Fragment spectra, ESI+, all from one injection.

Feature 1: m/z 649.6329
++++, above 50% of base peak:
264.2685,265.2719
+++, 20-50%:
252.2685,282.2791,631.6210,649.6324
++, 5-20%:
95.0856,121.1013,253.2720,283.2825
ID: A weak lead: Cer 42:2;O2, C42H81NO3, [M+H]+. The selected precursor is its M+1 isotope peak. Estimated probability 0.57. It comes off at 3695 s.

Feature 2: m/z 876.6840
++++, above 50% of base peak:
184.0374 [C4H11NO5P+]
+++, 20-50%:
735.6832
++, 5-20%:
693.6411,817.8157
+, below 5%:
492.3994,590.5795,591.7339,817.0378
ID: A weak lead: PC 44:4, C52H96NO8P, [M+H-H2O]+. Estimated probability 0.53. It comes off at 3725 s.

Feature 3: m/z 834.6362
++++, above 50% of base peak:
474.4207
++, 5-20%:
361.2895 [C27H37+],775.6196,816.8049
+, below 5%:
693.6907
ID: The ion is C49H89NO7P+. Class: Glycerophospholipids. A better scan would help confirm this. Estimated probability 0.91. It comes off at 3753 s.

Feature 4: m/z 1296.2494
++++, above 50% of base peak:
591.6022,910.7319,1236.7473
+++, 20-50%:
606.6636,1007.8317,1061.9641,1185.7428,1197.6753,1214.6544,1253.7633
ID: Tentative composition C84H163N2O6+. This ion alone may not settle the call. Much of the strong signal is not assigned to this ion. It comes off at 3762 s.

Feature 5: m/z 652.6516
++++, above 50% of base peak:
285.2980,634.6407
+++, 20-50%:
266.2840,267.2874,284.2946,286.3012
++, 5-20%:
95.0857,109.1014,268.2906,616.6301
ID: Tentative composition C42H84NO3+. The selected precursor is its M+2 isotope peak. It comes off at 3807 s.

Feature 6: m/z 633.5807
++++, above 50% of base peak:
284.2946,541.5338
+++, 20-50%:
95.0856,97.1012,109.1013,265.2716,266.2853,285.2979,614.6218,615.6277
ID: Small ions: 109.1013 C8H13+, 97.1012 C7H13+, 95.0856 C7H11+. It comes off at 3816 s.

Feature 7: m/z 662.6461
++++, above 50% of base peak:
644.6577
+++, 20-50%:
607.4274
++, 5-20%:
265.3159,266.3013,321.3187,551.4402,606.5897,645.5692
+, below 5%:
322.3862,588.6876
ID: Tentative composition C43H84NO3+. A better scan would help confirm this. It comes off at 3824 s.

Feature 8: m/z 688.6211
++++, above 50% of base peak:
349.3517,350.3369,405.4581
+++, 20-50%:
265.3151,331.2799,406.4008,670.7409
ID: Tentative composition C42H83NNaO4+. This ion alone may not settle the call. It comes off at 3824 s.

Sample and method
Organism: Homo sapiens
Instrument: LTQ Orbitrap Velos
Method: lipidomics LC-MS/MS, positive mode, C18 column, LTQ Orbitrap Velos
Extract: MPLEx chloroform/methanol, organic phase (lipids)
Time: 7 h
Treatment: mock infection
Strain: Calu-3
Material: cultured lung cells, lipid extract
Project: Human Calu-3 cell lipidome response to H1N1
Keywords: omics, lipidomics, H7N9
Accession: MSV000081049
